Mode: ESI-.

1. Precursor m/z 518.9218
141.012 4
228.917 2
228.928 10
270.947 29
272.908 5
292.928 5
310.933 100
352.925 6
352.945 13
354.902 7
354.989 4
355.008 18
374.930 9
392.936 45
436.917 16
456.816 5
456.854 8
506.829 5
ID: Likely inorganic or metal-containing ion. Estimated probability 0.80. The spectrum may be mixed. Retention time: 6.1 min. Collision energy 30.

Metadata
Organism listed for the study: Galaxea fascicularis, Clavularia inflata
MS platform: ABI Sciex 6600 TripleTOF
Sample: treatment: heat stress (33 °C); time: 72 h; material: whole coral holobiont; method: HILIC, negative mode; chromatography: HILIC; ACQUITY UPLC BEH Amide (100 x 2.1mm,1.7um)
Study: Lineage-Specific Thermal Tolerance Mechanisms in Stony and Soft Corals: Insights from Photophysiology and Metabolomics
